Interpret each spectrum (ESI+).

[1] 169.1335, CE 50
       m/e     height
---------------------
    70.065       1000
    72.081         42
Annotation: Composition C9H17N2O+; not identified further. May be an in-source fragment. RT = 2.7 min.
Peak formulas, by exact mass: 70.065 C4H8N+; 72.081 C4H10N+

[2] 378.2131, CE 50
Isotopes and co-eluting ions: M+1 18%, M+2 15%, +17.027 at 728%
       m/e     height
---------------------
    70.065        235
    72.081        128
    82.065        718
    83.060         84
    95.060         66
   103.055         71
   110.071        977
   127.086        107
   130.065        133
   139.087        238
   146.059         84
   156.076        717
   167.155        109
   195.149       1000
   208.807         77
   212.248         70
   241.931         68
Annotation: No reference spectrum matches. Formula candidates: C18H28N5O4+ 0.81. The first would be C18H27N5O4 as [M+H]+. If C18H28N5O4+: peaks explained: 195.149 C11H19N2O+, 167.155 C10H19N2+, 156.076 C6H10N3O2+, 146.059 C9H8NO+, 139.087 C7H11N2O+, 130.065 C9H8N+, 127.086 C6H11N2O+, 110.071 C5H8N3+, 95.060 C5H7N2+, 83.060 C4H7N2+, 82.065 C5H8N+, 72.081 C4H10N+, 70.065 C4H8N+. RT = 3.0 min

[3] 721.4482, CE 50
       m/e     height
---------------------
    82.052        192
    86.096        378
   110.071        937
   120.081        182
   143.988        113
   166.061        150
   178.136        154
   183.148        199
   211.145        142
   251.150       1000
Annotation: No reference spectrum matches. Formula: undetermined. Low-mass fragments fit 110.071 C5H8N3+, 86.096 C5H12N+. The spectrum may be mixed. RT = 3.0 min

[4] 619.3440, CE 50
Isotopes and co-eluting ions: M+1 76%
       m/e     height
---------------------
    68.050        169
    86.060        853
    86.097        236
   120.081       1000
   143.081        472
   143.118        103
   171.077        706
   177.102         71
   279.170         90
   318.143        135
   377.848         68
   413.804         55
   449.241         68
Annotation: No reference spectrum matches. Formula: undetermined. Low-mass fragments fit 171.077 C7H11N2O3+, 143.081 C6H11N2O2+, 120.081 C8H10N+, 86.097 C5H12N+, 86.060 C4H8NO+, 68.050 C4H6N+. RT = 3.2 min

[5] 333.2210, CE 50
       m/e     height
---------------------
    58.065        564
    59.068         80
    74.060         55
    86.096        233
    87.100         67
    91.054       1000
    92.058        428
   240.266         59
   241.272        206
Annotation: C15H30N3O5+; most likely C15H29N3O5 as [M+H]+. No structure assigned. The selected precursor is its M+1 isotope peak. The spectrum may be mixed. RT = 3.3 min

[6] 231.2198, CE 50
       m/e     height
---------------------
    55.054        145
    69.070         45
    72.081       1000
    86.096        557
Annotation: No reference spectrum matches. Formula: undetermined. Low-mass fragments fit 86.096 C5H12N+, 72.081 C4H10N+. The spectrum may be mixed. RT = 3.7 min

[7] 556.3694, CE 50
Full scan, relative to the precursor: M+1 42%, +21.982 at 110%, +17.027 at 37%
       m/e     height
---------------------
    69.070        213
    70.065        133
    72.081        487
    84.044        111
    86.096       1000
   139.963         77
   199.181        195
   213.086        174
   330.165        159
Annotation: Ion formula probably C27H50N5O7+. RT = 3.8 min.
Peak formulas, by exact mass: 69.070 C5H9+; 70.065 C4H8N+; 72.081 C4H10N+; 84.044 C4H6NO+; 86.096 C5H12N+; 199.181 C11H23N2O+; 213.086 C9H13N2O4+; 330.165 C14H24N3O6+

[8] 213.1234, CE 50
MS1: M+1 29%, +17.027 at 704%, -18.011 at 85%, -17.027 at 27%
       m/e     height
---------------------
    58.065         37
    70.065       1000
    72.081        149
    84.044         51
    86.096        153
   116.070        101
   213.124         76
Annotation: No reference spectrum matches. Formula: undetermined. Low-mass fragments fit 116.070 C5H10NO2+, 86.096 C5H12N+, 84.044 C4H6NO+, 72.081 C4H10N+, 70.065 C4H8N+. RT = 4.2 min

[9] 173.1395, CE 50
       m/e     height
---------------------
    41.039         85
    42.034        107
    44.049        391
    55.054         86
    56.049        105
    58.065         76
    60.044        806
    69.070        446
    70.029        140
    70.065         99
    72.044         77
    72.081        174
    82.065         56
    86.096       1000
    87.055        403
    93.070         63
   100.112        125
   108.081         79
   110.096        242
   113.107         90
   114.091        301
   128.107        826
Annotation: C7H17N4O+; most likely C7H16N4O as [M+H]+. No structure assigned. The spectrum may be mixed. RT = 4.5 min.
Peak formulas, by exact mass: 41.039 C3H5+; 42.034 C2H4N+; 44.049 C2H6N+; 55.054 C4H7+; 56.049 C3H6N+; 58.065 C3H8N+; 60.044 C2H6NO+; 69.070 C5H9+; 70.029 C3H4NO+; 70.065 C4H8N+; 72.044 C3H6NO+; 72.081 C4H10N+; 82.065 C5H8N+; 86.096 C5H12N+; 87.055 C3H7N2O+; 100.112 C6H14N+; 113.107 C6H13N2+; 114.091 C6H12NO+

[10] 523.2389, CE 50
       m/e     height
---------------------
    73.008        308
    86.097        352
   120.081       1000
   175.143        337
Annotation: Composition C24H35N4O9+; not identified further. A better scan would help confirm this. RT = 4.8 min.
Peak formulas, by exact mass: 86.097 C5H12N+; 120.081 C8H10N+

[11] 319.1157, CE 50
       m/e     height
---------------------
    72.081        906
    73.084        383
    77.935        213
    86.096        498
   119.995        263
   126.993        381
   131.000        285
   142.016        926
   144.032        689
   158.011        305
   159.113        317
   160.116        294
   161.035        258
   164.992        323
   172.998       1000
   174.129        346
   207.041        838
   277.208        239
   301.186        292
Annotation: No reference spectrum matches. Formula: undetermined. Low-mass fragments fit 159.113 C7H15N2O2+, 86.096 C5H12N+, 72.081 C4H10N+. RT = 5.0 min

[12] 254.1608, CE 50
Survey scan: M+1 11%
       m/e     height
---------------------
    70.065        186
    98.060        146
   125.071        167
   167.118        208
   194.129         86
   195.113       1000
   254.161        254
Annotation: Tentatively Verpacamide A, NC(N)=NCCCC1NC(=O)C2CCCN2C1=O or a related isomer (C11H19N5O2, [M+H]+). Likely class: Carboxylic acids and derivatives. RT = 5.0 min.
Structure candidates for C11H19N5O2 [M+H]+, most likely first: Verpacamide A, NC(N)=NCCCC1NC(=O)C2CCCN2C1=O (0.60); something else (0.40)
Peak formulas, by exact mass: 70.065 C4H8N+; 98.060 C5H8NO+; 125.071 C6H9N2O+; 167.118 C9H15N2O+; 194.129 C10H16N3O+; 195.113 C10H15N2O2+; 254.161 C11H20N5O2+ (precursor)

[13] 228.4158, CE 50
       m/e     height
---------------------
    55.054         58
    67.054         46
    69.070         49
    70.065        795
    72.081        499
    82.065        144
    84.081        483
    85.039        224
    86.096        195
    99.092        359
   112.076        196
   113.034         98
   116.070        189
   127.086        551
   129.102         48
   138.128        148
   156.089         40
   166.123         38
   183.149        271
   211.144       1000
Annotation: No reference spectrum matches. Formula: undetermined. The spectrum may be mixed. RT = 5.0 min

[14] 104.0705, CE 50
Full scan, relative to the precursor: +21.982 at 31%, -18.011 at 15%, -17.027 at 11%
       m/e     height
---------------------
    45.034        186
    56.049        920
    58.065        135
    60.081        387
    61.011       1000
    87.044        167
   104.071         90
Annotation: C4H10NO2+; most likely C4H9NO2 as [M+H]+. No structure assigned. RT = 5.2 min.
Peak formulas, by exact mass: 45.034 C2H5O+; 56.049 C3H6N+; 58.065 C3H8N+; 60.081 C3H10N+; 87.044 C4H7O2+; 104.071 C4H10NO2+ (precursor)

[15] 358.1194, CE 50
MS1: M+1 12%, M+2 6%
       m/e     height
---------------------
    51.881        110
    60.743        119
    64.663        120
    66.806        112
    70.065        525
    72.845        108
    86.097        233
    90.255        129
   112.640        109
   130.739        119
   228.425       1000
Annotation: Composition C13H25KN3O4S+; not identified further. This ion alone may not settle the call. Some main peaks are unassigned, so the spectrum may be mixed. RT = 5.3 min

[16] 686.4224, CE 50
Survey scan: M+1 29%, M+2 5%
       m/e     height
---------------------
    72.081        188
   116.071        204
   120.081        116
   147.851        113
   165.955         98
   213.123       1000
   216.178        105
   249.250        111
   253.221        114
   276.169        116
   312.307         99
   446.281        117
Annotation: Ion formula probably C35H56N7O7+. RT = 5.3 min.
Peak formulas, by exact mass: 72.081 C4H10N+; 116.071 C5H10NO2+; 120.081 C8H10N+; 213.123 C10H17N2O3+; 446.281 C28H36N3O2+

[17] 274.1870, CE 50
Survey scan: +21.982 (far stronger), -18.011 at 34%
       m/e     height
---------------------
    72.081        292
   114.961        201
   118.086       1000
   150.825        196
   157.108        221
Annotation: Ion formula probably C11H24N5O3+. Likely class: Carboxylic acids and derivatives. RT = 5.7 min.
Peak formulas, by exact mass: 72.081 C4H10N+; 118.086 C5H12NO2+; 157.108 C6H13N4O+

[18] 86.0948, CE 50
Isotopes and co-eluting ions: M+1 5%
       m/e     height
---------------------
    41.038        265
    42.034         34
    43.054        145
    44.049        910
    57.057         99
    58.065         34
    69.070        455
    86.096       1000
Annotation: C5H12N+; most likely C5H11N as [M+H]+. No structure assigned. RT = 5.7 min.
Peak formulas, by exact mass: 41.038 C3H5+; 43.054 C3H7+; 44.049 C2H6N+; 69.070 C5H9+; 86.096 C5H12N+ (precursor)

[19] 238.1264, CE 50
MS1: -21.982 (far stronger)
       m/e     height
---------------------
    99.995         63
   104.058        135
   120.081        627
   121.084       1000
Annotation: Composition C12H17N2O3+; not identified further. The selected precursor is its M+1 isotope peak. RT = 5.9 min

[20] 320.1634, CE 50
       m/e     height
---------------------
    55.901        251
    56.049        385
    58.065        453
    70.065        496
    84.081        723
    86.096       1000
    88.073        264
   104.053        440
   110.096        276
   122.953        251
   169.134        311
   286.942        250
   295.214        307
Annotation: C13H26N3O4S+; most likely C13H25N3O4S as [M+H]+. No structure assigned. Likely class: Carboxylic acids and derivatives. A better scan would help confirm this. RT = 5.9 min.
Peak formulas, by exact mass: 56.049 C3H6N+; 58.065 C3H8N+; 70.065 C4H8N+; 84.081 C5H10N+; 86.096 C5H12N+; 104.053 C4H10NS+; 110.096 C7H12N+; 169.134 C9H17N2O+

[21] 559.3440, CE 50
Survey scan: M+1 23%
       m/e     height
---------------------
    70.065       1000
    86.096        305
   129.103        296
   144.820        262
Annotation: Ion formula probably C25H47N6O8+. The call may need more than this one scan. RT = 6.0 min.
Structure candidates for C25H46N6O8 [M+H]+, most likely first: CC(C)CC(NC(=O)C(CCC(=O)O)NC(=O)C(C)N)C(=O)NC(C(=O)NC(CCCCN)C(=O)O)C(C)C (in silico) (0.10); something else (0.90)
Peak formulas, by exact mass: 70.065 C4H8N+; 86.096 C5H12N+; 129.103 C6H13N2O+

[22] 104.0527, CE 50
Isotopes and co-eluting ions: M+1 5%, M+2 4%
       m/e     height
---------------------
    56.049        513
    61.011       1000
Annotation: Composition C4H10NS+; not identified further. May be an in-source fragment. RT = 6.1 min.
Peak formulas, by exact mass: 56.049 C3H6N+; 61.011 C2H5S+

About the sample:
Organism or sample type: Escherichia coli
Instrument: Thermo Orbitrap Exploris 240
Material: culture supernatant
Time: 2 h
Dose: 4x MIC
Strain: clinical isolate
Data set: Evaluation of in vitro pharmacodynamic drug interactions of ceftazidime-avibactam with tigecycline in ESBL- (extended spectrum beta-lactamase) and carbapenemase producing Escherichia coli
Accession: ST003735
